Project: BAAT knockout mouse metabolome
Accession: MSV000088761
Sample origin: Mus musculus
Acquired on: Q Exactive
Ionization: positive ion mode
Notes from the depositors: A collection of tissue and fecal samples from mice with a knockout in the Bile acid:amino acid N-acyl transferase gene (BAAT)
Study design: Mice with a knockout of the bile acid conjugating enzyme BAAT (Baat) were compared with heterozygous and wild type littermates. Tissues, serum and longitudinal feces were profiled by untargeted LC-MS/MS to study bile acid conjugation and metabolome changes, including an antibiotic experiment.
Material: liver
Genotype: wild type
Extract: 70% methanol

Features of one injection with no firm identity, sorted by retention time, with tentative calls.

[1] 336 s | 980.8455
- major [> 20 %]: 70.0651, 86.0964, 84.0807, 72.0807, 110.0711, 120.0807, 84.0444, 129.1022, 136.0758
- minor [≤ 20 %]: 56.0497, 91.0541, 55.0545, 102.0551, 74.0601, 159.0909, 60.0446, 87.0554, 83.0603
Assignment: Fragments with one fitting formula: 159.0909 C10H11N2+, 136.0758 C8H10NO+, 110.0711 C5H8N3+, 102.0551 C4H8NO2+, 91.0541 C7H7+, 87.0554 C3H7N2O+, 86.0964 C5H12N+, 84.0807 C5H10N+, 84.0444 C4H6NO+, 83.0603 C4H7N2+, 74.0601 C3H8NO+, 72.0807 C4H10N+, 70.0651 C4H8N+, 60.0446 C2H6NO+, 56.0497 C3H6N+, 55.0545 C4H7+. Possible markers: 136.0758 (tyrosine immonium), 110.0711 (histidine immonium), 86.0964 (leucine or isoleucine immonium).

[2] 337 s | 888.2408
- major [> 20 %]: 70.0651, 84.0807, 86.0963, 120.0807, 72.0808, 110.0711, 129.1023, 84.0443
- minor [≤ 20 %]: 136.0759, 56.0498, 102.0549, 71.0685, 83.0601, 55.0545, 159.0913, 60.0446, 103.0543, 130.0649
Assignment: Fragments with one fitting formula: 159.0913 C10H11N2+, 136.0759 C8H10NO+, 130.0649 C9H8N+, 110.0711 C5H8N3+, 103.0543 C8H7+, 102.0549 C4H8NO2+, 86.0963 C5H12N+, 84.0807 C5H10N+, 84.0443 C4H6NO+, 83.0601 C4H7N2+, 72.0808 C4H10N+, 70.0651 C4H8N+, 60.0446 C2H6NO+, 56.0498 C3H6N+, 55.0545 C4H7+. Possible markers: 136.0759 (tyrosine immonium), 110.0711 (histidine immonium), 86.0963 (leucine or isoleucine immonium).

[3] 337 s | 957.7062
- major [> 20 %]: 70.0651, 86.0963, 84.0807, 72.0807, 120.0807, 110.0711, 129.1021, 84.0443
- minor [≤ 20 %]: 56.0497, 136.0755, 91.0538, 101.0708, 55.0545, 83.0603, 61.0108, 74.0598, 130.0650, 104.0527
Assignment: Fragments with one fitting formula: 136.0755 C8H10NO+, 130.0650 C9H8N+, 110.0711 C5H8N3+, 101.0708 C4H9N2O+, 91.0538 C7H7+, 86.0963 C5H12N+, 84.0807 C5H10N+, 84.0443 C4H6NO+, 83.0603 C4H7N2+, 74.0598 C3H8NO+, 72.0807 C4H10N+, 70.0651 C4H8N+, 56.0497 C3H6N+, 55.0545 C4H7+. Possible markers: 110.0711 (histidine immonium), 86.0963 (leucine or isoleucine immonium), 84.0807 (lysine or pipecolate immonium).

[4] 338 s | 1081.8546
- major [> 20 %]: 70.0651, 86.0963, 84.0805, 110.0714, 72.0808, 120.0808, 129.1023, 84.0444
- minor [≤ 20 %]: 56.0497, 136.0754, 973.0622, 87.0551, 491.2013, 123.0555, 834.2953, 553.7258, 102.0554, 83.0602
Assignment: Fragments with one fitting formula: 136.0754 C8H10NO+, 123.0555 C6H7N2O+, 110.0714 C5H8N3+, 102.0554 C4H8NO2+, 87.0551 C3H7N2O+, 86.0963 C5H12N+, 84.0805 C5H10N+, 84.0444 C4H6NO+, 83.0602 C4H7N2+, 72.0808 C4H10N+, 70.0651 C4H8N+, 56.0497 C3H6N+. Possible markers: 110.0714 (histidine immonium), 86.0963 (leucine or isoleucine immonium), 84.0805 (lysine or pipecolate immonium).

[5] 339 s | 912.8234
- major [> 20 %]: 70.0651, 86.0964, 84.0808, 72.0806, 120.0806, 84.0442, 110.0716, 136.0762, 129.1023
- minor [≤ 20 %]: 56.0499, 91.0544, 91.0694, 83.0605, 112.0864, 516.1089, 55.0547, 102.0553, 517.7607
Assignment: Fragments with one fitting formula: 136.0762 C8H10NO+, 112.0864 C5H10N3+, 102.0553 C4H8NO2+, 91.0544 C7H7+, 86.0964 C5H12N+, 84.0808 C5H10N+, 84.0442 C4H6NO+, 83.0605 C4H7N2+, 72.0806 C4H10N+, 70.0651 C4H8N+, 56.0499 C3H6N+, 55.0547 C4H7+. Possible markers: 136.0762 (tyrosine immonium), 86.0964 (leucine or isoleucine immonium), 84.0808 (lysine or pipecolate immonium).

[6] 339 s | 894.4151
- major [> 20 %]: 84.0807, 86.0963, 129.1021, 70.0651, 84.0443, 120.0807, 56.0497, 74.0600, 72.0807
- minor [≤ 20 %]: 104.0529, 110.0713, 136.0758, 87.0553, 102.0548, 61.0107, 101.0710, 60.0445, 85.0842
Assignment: Fragments with one fitting formula: 136.0758 C8H10NO+, 110.0713 C5H8N3+, 102.0548 C4H8NO2+, 101.0710 C4H9N2O+, 87.0553 C3H7N2O+, 86.0963 C5H12N+, 84.0807 C5H10N+, 84.0443 C4H6NO+, 74.0600 C3H8NO+, 72.0807 C4H10N+, 70.0651 C4H8N+, 60.0445 C2H6NO+, 56.0497 C3H6N+. Possible markers: 136.0758 (tyrosine immonium), 110.0713 (histidine immonium), 86.0963 (leucine or isoleucine immonium).

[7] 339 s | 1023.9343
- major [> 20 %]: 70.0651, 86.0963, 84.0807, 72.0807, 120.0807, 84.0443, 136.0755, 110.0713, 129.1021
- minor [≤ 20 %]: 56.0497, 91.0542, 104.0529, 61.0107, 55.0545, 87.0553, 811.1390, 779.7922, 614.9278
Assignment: Fragments with one fitting formula: 136.0755 C8H10NO+, 110.0713 C5H8N3+, 91.0542 C7H7+, 87.0553 C3H7N2O+, 86.0963 C5H12N+, 84.0807 C5H10N+, 84.0443 C4H6NO+, 72.0807 C4H10N+, 70.0651 C4H8N+, 56.0497 C3H6N+, 55.0545 C4H7+. Possible markers: 136.0755 (tyrosine immonium), 110.0713 (histidine immonium), 86.0963 (leucine or isoleucine immonium).

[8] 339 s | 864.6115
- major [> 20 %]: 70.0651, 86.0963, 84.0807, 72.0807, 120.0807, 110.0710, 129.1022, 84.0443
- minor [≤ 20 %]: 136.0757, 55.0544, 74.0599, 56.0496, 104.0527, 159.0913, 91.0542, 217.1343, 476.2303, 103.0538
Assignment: Fragments with one fitting formula: 159.0913 C10H11N2+, 136.0757 C8H10NO+, 110.0710 C5H8N3+, 103.0538 C8H7+, 91.0542 C7H7+, 86.0963 C5H12N+, 84.0807 C5H10N+, 84.0443 C4H6NO+, 74.0599 C3H8NO+, 72.0807 C4H10N+, 70.0651 C4H8N+, 56.0496 C3H6N+, 55.0544 C4H7+. Possible markers: 136.0757 (tyrosine immonium), 110.0710 (histidine immonium), 86.0963 (leucine or isoleucine immonium).

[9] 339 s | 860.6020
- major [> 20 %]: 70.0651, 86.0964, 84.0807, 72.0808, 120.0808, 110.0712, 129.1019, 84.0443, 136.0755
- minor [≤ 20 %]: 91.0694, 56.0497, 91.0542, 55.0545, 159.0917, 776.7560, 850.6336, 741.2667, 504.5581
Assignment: Fragments with one fitting formula: 159.0917 C10H11N2+, 136.0755 C8H10NO+, 110.0712 C5H8N3+, 91.0542 C7H7+, 86.0964 C5H12N+, 84.0807 C5H10N+, 84.0443 C4H6NO+, 72.0808 C4H10N+, 70.0651 C4H8N+, 56.0497 C3H6N+, 55.0545 C4H7+. Possible markers: 136.0755 (tyrosine immonium), 110.0712 (histidine immonium), 86.0964 (leucine or isoleucine immonium).

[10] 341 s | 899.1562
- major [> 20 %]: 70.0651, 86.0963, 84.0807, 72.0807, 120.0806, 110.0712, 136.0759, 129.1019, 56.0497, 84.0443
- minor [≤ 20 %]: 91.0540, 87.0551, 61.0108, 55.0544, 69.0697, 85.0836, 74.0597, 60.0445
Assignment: Fragments with one fitting formula: 136.0759 C8H10NO+, 110.0712 C5H8N3+, 91.0540 C7H7+, 87.0551 C3H7N2O+, 86.0963 C5H12N+, 84.0807 C5H10N+, 84.0443 C4H6NO+, 74.0597 C3H8NO+, 72.0807 C4H10N+, 70.0651 C4H8N+, 69.0697 C5H9+, 60.0445 C2H6NO+, 56.0497 C3H6N+, 55.0544 C4H7+. Possible markers: 136.0759 (tyrosine immonium), 110.0712 (histidine immonium), 86.0963 (leucine or isoleucine immonium).

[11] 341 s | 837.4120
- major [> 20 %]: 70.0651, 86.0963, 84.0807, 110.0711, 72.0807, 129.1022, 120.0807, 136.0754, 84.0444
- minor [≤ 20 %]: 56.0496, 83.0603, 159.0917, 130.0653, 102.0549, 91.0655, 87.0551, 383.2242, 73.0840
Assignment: Fragments with one fitting formula: 159.0917 C10H11N2+, 136.0754 C8H10NO+, 130.0653 C9H8N+, 110.0711 C5H8N3+, 102.0549 C4H8NO2+, 87.0551 C3H7N2O+, 86.0963 C5H12N+, 84.0807 C5H10N+, 84.0444 C4H6NO+, 83.0603 C4H7N2+, 72.0807 C4H10N+, 70.0651 C4H8N+, 56.0496 C3H6N+. Possible markers: 136.0754 (tyrosine immonium), 110.0711 (histidine immonium), 86.0963 (leucine or isoleucine immonium).

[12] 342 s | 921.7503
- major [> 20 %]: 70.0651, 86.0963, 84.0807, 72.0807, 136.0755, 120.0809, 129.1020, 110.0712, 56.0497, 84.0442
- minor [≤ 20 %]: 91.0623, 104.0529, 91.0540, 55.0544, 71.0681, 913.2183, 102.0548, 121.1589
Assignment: Fragments with one fitting formula: 136.0755 C8H10NO+, 110.0712 C5H8N3+, 102.0548 C4H8NO2+, 91.0540 C7H7+, 86.0963 C5H12N+, 84.0807 C5H10N+, 84.0442 C4H6NO+, 72.0807 C4H10N+, 70.0651 C4H8N+, 56.0497 C3H6N+, 55.0544 C4H7+. Possible markers: 136.0755 (tyrosine immonium), 110.0712 (histidine immonium), 86.0963 (leucine or isoleucine immonium).

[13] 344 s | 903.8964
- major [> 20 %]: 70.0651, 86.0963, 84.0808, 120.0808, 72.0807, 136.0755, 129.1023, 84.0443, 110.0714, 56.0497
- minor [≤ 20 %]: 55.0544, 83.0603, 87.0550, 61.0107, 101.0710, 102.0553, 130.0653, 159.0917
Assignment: Fragments with one fitting formula: 159.0917 C10H11N2+, 136.0755 C8H10NO+, 130.0653 C9H8N+, 110.0714 C5H8N3+, 102.0553 C4H8NO2+, 101.0710 C4H9N2O+, 87.0550 C3H7N2O+, 86.0963 C5H12N+, 84.0808 C5H10N+, 84.0443 C4H6NO+, 83.0603 C4H7N2+, 72.0807 C4H10N+, 70.0651 C4H8N+, 56.0497 C3H6N+, 55.0544 C4H7+. Possible markers: 136.0755 (tyrosine immonium), 110.0714 (histidine immonium), 86.0963 (leucine or isoleucine immonium).

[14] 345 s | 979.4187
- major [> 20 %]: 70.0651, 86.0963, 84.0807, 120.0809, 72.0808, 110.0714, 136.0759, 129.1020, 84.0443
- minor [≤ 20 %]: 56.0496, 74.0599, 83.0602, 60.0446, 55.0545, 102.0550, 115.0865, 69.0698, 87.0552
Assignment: Fragments with one fitting formula: 136.0759 C8H10NO+, 115.0865 C5H11N2O+, 110.0714 C5H8N3+, 102.0550 C4H8NO2+, 87.0552 C3H7N2O+, 86.0963 C5H12N+, 84.0807 C5H10N+, 84.0443 C4H6NO+, 83.0602 C4H7N2+, 74.0599 C3H8NO+, 72.0808 C4H10N+, 70.0651 C4H8N+, 69.0698 C5H9+, 60.0446 C2H6NO+, 56.0496 C3H6N+, 55.0545 C4H7+. Possible markers: 136.0759 (tyrosine immonium), 110.0714 (histidine immonium), 86.0963 (leucine or isoleucine immonium).

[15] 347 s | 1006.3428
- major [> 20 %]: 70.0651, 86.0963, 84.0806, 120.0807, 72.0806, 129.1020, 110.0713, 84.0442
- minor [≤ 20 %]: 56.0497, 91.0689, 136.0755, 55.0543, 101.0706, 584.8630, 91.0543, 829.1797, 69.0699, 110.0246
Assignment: Fragments with one fitting formula: 136.0755 C8H10NO+, 110.0713 C5H8N3+, 101.0706 C4H9N2O+, 91.0543 C7H7+, 86.0963 C5H12N+, 84.0806 C5H10N+, 84.0442 C4H6NO+, 72.0806 C4H10N+, 70.0651 C4H8N+, 69.0699 C5H9+, 56.0497 C3H6N+, 55.0543 C4H7+. Possible markers: 110.0713 (histidine immonium), 86.0963 (leucine or isoleucine immonium), 84.0806 (lysine or pipecolate immonium).

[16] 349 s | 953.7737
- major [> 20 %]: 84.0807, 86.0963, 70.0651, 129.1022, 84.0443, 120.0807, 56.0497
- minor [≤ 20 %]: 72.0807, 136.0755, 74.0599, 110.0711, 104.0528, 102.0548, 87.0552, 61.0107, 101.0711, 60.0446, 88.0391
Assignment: Fragments with one fitting formula: 136.0755 C8H10NO+, 110.0711 C5H8N3+, 102.0548 C4H8NO2+, 101.0711 C4H9N2O+, 88.0391 C3H6NO2+, 87.0552 C3H7N2O+, 86.0963 C5H12N+, 84.0807 C5H10N+, 84.0443 C4H6NO+, 74.0599 C3H8NO+, 72.0807 C4H10N+, 70.0651 C4H8N+, 60.0446 C2H6NO+, 56.0497 C3H6N+. Possible markers: 136.0755 (tyrosine immonium), 86.0963 (leucine or isoleucine immonium), 84.0807 (lysine or pipecolate immonium).

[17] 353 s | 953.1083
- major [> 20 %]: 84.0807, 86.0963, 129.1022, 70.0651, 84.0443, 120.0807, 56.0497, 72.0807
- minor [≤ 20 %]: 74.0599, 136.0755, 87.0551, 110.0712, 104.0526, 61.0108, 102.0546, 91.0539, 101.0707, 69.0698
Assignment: Fragments with one fitting formula: 136.0755 C8H10NO+, 110.0712 C5H8N3+, 102.0546 C4H8NO2+, 101.0707 C4H9N2O+, 91.0539 C7H7+, 87.0551 C3H7N2O+, 86.0963 C5H12N+, 84.0807 C5H10N+, 84.0443 C4H6NO+, 74.0599 C3H8NO+, 72.0807 C4H10N+, 70.0651 C4H8N+, 69.0698 C5H9+, 56.0497 C3H6N+. Possible markers: 86.0963 (leucine or isoleucine immonium), 84.0807 (lysine or pipecolate immonium), 84.0443 (glutamate or glutamine fragment).

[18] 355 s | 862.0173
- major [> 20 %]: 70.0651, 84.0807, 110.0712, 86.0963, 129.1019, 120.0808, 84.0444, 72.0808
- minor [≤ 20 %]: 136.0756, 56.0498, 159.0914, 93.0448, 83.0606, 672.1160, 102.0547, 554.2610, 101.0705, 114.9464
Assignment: Fragments with one fitting formula: 159.0914 C10H11N2+, 136.0756 C8H10NO+, 110.0712 C5H8N3+, 102.0547 C4H8NO2+, 101.0705 C4H9N2O+, 93.0448 C5H5N2+, 86.0963 C5H12N+, 84.0807 C5H10N+, 84.0444 C4H6NO+, 83.0606 C4H7N2+, 72.0808 C4H10N+, 70.0651 C4H8N+, 56.0498 C3H6N+. Possible markers: 110.0712 (histidine immonium), 86.0963 (leucine or isoleucine immonium), 84.0807 (lysine or pipecolate immonium).

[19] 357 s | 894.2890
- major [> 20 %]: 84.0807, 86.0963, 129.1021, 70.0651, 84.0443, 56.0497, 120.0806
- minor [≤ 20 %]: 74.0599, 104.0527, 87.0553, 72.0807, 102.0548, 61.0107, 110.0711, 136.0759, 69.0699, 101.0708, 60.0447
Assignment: Fragments with one fitting formula: 136.0759 C8H10NO+, 110.0711 C5H8N3+, 102.0548 C4H8NO2+, 101.0708 C4H9N2O+, 87.0553 C3H7N2O+, 86.0963 C5H12N+, 84.0807 C5H10N+, 84.0443 C4H6NO+, 74.0599 C3H8NO+, 72.0807 C4H10N+, 70.0651 C4H8N+, 69.0699 C5H9+, 60.0447 C2H6NO+, 56.0497 C3H6N+. Possible markers: 86.0963 (leucine or isoleucine immonium), 84.0807 (lysine or pipecolate immonium), 84.0443 (glutamate or glutamine fragment).

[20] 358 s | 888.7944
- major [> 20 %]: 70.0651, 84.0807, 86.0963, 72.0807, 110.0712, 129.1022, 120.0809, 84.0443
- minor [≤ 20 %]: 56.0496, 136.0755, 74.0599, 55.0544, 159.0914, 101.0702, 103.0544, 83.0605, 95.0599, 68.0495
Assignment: Fragments with one fitting formula: 159.0914 C10H11N2+, 136.0755 C8H10NO+, 110.0712 C5H8N3+, 101.0702 C4H9N2O+, 86.0963 C5H12N+, 84.0807 C5H10N+, 84.0443 C4H6NO+, 74.0599 C3H8NO+, 72.0807 C4H10N+, 70.0651 C4H8N+, 56.0496 C3H6N+, 55.0544 C4H7+. Possible markers: 110.0712 (histidine immonium), 86.0963 (leucine or isoleucine immonium), 84.0807 (lysine or pipecolate immonium).

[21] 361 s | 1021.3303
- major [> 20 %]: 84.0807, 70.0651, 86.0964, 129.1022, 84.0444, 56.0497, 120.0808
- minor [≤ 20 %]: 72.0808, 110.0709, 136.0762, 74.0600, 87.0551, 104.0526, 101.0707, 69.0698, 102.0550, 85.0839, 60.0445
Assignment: Fragments with one fitting formula: 136.0762 C8H10NO+, 110.0709 C5H8N3+, 102.0550 C4H8NO2+, 101.0707 C4H9N2O+, 87.0551 C3H7N2O+, 86.0964 C5H12N+, 84.0807 C5H10N+, 84.0444 C4H6NO+, 74.0600 C3H8NO+, 72.0808 C4H10N+, 70.0651 C4H8N+, 69.0698 C5H9+, 60.0445 C2H6NO+, 56.0497 C3H6N+. Possible markers: 136.0762 (tyrosine immonium), 110.0709 (histidine immonium), 86.0964 (leucine or isoleucine immonium).

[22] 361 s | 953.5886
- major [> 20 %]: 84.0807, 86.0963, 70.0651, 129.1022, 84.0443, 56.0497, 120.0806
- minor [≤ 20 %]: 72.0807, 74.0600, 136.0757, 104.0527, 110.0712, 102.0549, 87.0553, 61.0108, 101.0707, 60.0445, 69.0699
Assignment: Fragments with one fitting formula: 136.0757 C8H10NO+, 110.0712 C5H8N3+, 102.0549 C4H8NO2+, 101.0707 C4H9N2O+, 87.0553 C3H7N2O+, 86.0963 C5H12N+, 84.0807 C5H10N+, 84.0443 C4H6NO+, 74.0600 C3H8NO+, 72.0807 C4H10N+, 70.0651 C4H8N+, 69.0699 C5H9+, 60.0445 C2H6NO+, 56.0497 C3H6N+. Possible markers: 136.0757 (tyrosine immonium), 86.0963 (leucine or isoleucine immonium), 84.0807 (lysine or pipecolate immonium).

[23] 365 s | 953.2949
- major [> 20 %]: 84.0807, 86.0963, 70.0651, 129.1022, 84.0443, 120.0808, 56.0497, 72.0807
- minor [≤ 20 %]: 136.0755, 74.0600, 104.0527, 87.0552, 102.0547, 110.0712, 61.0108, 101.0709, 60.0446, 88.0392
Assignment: Fragments with one fitting formula: 136.0755 C8H10NO+, 110.0712 C5H8N3+, 102.0547 C4H8NO2+, 101.0709 C4H9N2O+, 88.0392 C3H6NO2+, 87.0552 C3H7N2O+, 86.0963 C5H12N+, 84.0807 C5H10N+, 84.0443 C4H6NO+, 74.0600 C3H8NO+, 72.0807 C4H10N+, 70.0651 C4H8N+, 60.0446 C2H6NO+, 56.0497 C3H6N+. Possible markers: 136.0755 (tyrosine immonium), 86.0963 (leucine or isoleucine immonium), 84.0807 (lysine or pipecolate immonium).

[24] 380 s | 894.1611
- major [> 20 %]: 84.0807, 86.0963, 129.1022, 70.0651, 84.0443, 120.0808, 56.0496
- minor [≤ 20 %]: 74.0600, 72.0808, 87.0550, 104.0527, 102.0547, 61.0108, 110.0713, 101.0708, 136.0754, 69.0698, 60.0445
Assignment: Fragments with one fitting formula: 136.0754 C8H10NO+, 110.0713 C5H8N3+, 102.0547 C4H8NO2+, 101.0708 C4H9N2O+, 87.0550 C3H7N2O+, 86.0963 C5H12N+, 84.0807 C5H10N+, 84.0443 C4H6NO+, 74.0600 C3H8NO+, 72.0808 C4H10N+, 70.0651 C4H8N+, 69.0698 C5H9+, 60.0445 C2H6NO+, 56.0496 C3H6N+. Possible markers: 86.0963 (leucine or isoleucine immonium), 84.0807 (lysine or pipecolate immonium), 84.0443 (glutamate or glutamine fragment).

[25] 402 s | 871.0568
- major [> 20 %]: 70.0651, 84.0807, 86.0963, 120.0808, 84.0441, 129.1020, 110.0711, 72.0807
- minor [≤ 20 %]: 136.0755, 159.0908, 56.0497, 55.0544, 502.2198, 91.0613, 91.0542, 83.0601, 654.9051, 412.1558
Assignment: Fragments with one fitting formula: 136.0755 C8H10NO+, 110.0711 C5H8N3+, 91.0542 C7H7+, 86.0963 C5H12N+, 84.0807 C5H10N+, 84.0441 C4H6NO+, 83.0601 C4H7N2+, 72.0807 C4H10N+, 70.0651 C4H8N+, 56.0497 C3H6N+, 55.0544 C4H7+. Possible markers: 136.0755 (tyrosine immonium), 110.0711 (histidine immonium), 86.0963 (leucine or isoleucine immonium).
